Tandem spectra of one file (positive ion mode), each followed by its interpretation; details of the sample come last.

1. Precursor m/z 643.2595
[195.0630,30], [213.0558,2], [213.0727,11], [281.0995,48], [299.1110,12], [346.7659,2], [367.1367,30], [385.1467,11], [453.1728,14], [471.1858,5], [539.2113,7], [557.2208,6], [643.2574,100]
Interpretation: [M+Na]+ of C28H44O15, probably CC(O)CC(=O)OC(C)CC(=O)OC(C)CC(=O)OC(C)CC(=O)OC(C)CC(=O)OC(C)CC(=O)OC(C)CC(=O)O. Class: Carboxylic acids and derivatives. RT 7.4 min.
Candidates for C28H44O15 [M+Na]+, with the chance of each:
CC(O)CC(=O)OC(C)CC(=O)OC(C)CC(=O)OC(C)CC(=O)OC(C)CC(=O)OC(C)CC(=O)OC(C)CC(=O)O (80%)
none of these (20%)
Peak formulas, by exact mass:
195.0630: C8H12NaO4+
213.0727: C8H14NaO5+
281.0995: C12H18NaO6+
299.1110: C12H20NaO7+
367.1367: C16H24NaO8+
385.1467: C16H26NaO9+
453.1728: C20H30NaO10+
557.2208: C24H38NaO13+ loss of C4H6O2
643.2574: C28H44NaO15+ precursor

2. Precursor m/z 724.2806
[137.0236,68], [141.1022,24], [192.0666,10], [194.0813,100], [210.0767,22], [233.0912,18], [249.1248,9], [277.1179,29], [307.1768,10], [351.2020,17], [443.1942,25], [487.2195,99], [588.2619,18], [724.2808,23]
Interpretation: Tentative composition C35H42N5O12+. RT 7.4 min.
Peak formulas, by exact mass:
137.0236: C7H5O3+
141.1022: C7H13N2O+
192.0666: C10H10NO3+
194.0813: C10H12NO3+
233.0912: C10H11N5O2+•
249.1248: C13H17N2O3+
277.1179: C14H17N2O4+
443.1942: C22H27N4O6+
724.2808: C35H42N5O12+ precursor

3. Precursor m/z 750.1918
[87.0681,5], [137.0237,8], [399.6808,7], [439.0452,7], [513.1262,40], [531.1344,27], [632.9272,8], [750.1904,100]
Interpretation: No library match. Ranked ion formulas (unconfirmed): C24H41NNaO24+ 0.10. RT 7.5 min.

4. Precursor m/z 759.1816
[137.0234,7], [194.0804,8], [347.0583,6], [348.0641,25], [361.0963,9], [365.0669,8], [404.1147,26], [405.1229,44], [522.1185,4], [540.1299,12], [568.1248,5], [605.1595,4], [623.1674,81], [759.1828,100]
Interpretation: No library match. Ranked ion formulas (unconfirmed): C22H40N4O23P+ 0.14. RT 7.5 min.

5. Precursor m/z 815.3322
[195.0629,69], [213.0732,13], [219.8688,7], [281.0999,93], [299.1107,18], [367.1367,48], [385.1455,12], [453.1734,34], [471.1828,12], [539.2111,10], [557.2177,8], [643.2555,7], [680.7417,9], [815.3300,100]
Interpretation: [M+Na]+ of C36H56O19, probably CC(O)CC(=O)OC(C)CC(=O)OC(C)CC(=O)OC(C)CC(=O)OC(C)CC(=O)OC(C)CC(=O)OC(C)CC(=O)OC(C)CC(=O)OC(C)CC(=O)O. Class: Carboxylic acids and derivatives. RT 7.5 min.
Candidates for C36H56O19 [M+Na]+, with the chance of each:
CC(O)CC(=O)OC(C)CC(=O)OC(C)CC(=O)OC(C)CC(=O)OC(C)CC(=O)OC(C)CC(=O)OC(C)CC(=O)OC(C)CC(=O)OC(C)CC(=O)O (78%)
none of these (22%)
Peak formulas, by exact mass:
195.0629: C8H12NaO4+
213.0732: C8H14NaO5+
281.0999: C12H18NaO6+
299.1107: C12H20NaO7+
367.1367: C16H24NaO8+
385.1455: C25H21O4+
453.1734: C20H30NaO10+
471.1828: C20H32NaO11+
643.2555: C28H44NaO15+
815.3300: C36H56NaO19+ precursor

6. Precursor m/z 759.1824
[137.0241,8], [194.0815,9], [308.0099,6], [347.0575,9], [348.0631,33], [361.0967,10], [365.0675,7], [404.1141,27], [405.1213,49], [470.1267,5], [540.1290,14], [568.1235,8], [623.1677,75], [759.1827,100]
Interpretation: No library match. Ranked ion formulas (unconfirmed): C22H40N4O23P+ 0.14. RT 7.6 min.

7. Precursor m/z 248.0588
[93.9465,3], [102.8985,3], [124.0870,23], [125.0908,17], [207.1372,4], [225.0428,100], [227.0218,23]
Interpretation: Likely siloxane background ion. RT 7.7 min.

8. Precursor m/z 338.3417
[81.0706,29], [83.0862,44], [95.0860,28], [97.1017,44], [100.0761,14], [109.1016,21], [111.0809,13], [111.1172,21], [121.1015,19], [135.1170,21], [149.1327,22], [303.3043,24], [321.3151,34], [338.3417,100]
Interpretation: C22H44NO+; most likely C22H43NO as [M+H]+. No structure assigned. RT 8.0 min.
Peak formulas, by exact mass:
81.0706: C6H9+
83.0862: C6H11+
95.0860: C7H11+
97.1017: C7H13+
100.0761: C5H10NO+
109.1016: C8H13+
111.0809: C7H11O+
111.1172: C8H15+
121.1015: C9H13+
135.1170: C10H15+
149.1327: C11H17+
303.3043: C22H39+ loss of H2O + NH3
321.3151: C22H41O+ loss of NH3
338.3417: C22H44NO+ precursor

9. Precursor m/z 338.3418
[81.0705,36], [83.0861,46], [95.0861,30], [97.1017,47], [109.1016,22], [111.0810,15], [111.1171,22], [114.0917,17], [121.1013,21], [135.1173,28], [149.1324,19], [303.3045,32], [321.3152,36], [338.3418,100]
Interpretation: C22H44NO+; most likely C22H43NO as [M+H]+. No structure assigned. RT 8.2 min.
Peak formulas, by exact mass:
81.0705: C6H9+
83.0861: C6H11+
95.0861: C7H11+
97.1017: C7H13+
109.1016: C8H13+
111.0810: C7H11O+
111.1171: C8H15+
114.0917: C6H12NO+
121.1013: C9H13+
135.1173: C10H15+
149.1324: C11H17+
303.3045: C22H39+ loss of H2O + NH3
321.3152: C22H41O+ loss of NH3
338.3418: C22H44NO+ precursor

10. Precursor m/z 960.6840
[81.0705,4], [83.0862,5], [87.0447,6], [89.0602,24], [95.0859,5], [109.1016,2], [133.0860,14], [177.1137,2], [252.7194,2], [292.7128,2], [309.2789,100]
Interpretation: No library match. No formula scored well. By mass alone: 95.0859 C7H11+, 89.0602 C4H9O2+, 87.0447 C4H7O2+. Commonly read as 89.0602 (polyethylene glycol unit), though other structures fit. RT 8.9 min.

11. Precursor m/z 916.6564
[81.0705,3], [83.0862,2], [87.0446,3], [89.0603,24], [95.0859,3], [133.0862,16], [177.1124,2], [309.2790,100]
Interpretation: Likely CCCCCCCCC=CCCCCCCCC(=O)OCCOCCOCCOCCOCCOCCOCCOCCOCCOCCOCCOCCOCCOCCO or a close isomer (C46H90O16, [M+NH4]+). RT 8.9 min.
Candidates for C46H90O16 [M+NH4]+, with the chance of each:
CCCCCCCCC=CCCCCCCCC(=O)OCCOCCOCCOCCOCCOCCOCCOCCOCCOCCOCCOCCOCCOCCO (75%)
none of these (25%)
Peak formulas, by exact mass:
89.0603: C4H9O2+
133.0862: C6H13O3+
309.2790: C20H37O2+

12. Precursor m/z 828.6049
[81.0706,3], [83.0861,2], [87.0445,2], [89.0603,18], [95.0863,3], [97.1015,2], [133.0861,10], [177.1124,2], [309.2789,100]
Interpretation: [M+NH4]+ of C42H82O14; a weak lead is CCCCCCCCC=CCCCCCCCC(=O)OCCOCCOCCOCCOCCOCCOCCOCCOCCOCCOCCOCCO or something close to it. RT 8.9 min.
Candidates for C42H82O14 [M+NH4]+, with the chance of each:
CCCCCCCCC=CCCCCCCCC(=O)OCCOCCOCCOCCOCCOCCOCCOCCOCCOCCOCCOCCO (68%)
none of these (32%)
Peak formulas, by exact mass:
89.0603: C4H9O2+
133.0861: C6H13O3+
309.2789: C20H37O2+

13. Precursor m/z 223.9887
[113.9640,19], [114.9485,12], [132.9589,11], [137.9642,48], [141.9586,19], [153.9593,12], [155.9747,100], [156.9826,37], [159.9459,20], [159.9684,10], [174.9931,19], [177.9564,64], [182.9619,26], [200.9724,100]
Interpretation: Likely inorganic or metal-containing ion. RT 9.9 min.

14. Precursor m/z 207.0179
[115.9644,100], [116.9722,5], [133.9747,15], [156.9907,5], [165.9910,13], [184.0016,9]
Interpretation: Likely inorganic or metal-containing ion. RT 10.0 min.

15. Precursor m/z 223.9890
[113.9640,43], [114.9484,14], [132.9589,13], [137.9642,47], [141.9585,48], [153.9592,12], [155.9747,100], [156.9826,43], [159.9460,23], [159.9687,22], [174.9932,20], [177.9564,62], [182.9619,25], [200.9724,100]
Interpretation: Likely inorganic or metal-containing ion. RT 10.1 min.

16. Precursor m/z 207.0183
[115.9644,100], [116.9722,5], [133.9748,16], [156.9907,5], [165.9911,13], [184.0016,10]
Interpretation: Likely inorganic or metal-containing ion. RT 10.2 min.

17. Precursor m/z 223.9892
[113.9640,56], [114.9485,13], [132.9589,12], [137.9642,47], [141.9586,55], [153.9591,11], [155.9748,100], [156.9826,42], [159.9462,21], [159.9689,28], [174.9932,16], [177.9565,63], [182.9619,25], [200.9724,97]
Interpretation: Likely inorganic or metal-containing ion. RT 10.2 min.

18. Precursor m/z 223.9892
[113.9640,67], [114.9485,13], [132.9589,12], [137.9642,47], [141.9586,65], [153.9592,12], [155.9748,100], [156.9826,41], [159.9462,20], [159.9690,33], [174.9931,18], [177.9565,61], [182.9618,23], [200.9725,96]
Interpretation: Likely inorganic or metal-containing ion. RT 10.3 min.

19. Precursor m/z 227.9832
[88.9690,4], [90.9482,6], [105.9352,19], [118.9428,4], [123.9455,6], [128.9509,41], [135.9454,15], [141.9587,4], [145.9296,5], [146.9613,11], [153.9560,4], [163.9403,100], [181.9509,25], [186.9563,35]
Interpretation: Likely inorganic or metal-containing ion. RT 10.6 min.

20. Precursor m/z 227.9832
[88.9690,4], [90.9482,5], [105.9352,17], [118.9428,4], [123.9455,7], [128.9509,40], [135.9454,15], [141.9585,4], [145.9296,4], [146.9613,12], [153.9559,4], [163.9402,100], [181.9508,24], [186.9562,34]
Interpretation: Likely inorganic or metal-containing ion. RT 10.7 min.

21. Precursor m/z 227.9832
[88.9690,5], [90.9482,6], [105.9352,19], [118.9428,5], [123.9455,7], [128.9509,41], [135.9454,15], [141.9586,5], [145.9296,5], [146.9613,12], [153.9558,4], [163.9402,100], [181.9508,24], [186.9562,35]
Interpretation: Likely inorganic or metal-containing ion. RT 10.8 min.

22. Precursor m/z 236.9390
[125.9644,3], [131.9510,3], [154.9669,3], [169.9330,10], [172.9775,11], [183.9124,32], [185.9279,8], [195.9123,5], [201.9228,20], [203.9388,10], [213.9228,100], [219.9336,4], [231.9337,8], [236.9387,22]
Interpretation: Likely inorganic or metal-containing ion. RT 10.8 min.

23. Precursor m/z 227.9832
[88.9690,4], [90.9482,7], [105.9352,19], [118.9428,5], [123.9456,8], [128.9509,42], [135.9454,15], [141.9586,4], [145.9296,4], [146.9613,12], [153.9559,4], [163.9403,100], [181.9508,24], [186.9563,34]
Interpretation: Likely inorganic or metal-containing ion. RT 10.8 min.

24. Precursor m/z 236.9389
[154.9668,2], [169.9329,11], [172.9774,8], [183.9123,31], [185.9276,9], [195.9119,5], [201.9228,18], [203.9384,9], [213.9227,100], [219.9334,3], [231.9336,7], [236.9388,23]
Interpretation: Likely inorganic or metal-containing ion. RT 10.9 min.

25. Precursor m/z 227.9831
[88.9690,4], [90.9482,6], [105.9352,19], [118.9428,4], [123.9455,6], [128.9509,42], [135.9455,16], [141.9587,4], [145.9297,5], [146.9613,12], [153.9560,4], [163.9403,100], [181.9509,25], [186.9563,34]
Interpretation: Likely inorganic or metal-containing ion. RT 10.9 min.

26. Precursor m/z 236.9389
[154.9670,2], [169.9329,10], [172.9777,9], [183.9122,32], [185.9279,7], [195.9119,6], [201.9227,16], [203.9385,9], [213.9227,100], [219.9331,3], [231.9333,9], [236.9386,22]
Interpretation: Likely inorganic or metal-containing ion. RT 10.9 min.

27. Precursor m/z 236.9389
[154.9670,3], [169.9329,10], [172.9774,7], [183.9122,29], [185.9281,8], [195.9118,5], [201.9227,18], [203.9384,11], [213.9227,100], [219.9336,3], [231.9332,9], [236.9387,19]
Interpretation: Likely inorganic or metal-containing ion. RT 11.0 min.

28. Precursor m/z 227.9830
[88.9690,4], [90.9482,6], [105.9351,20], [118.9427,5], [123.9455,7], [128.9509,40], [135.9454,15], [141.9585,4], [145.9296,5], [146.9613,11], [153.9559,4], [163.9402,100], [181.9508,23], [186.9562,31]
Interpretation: Likely inorganic or metal-containing ion. RT 11.1 min.

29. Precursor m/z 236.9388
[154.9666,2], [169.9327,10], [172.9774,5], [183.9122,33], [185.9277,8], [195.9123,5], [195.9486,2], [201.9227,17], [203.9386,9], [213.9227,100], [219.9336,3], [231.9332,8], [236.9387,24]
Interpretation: Likely inorganic or metal-containing ion. RT 11.1 min.

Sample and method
Instrument: Q Exactive
Run type: standard
Treatment: no iron added
Material: siderophore standard mixture
Dataset: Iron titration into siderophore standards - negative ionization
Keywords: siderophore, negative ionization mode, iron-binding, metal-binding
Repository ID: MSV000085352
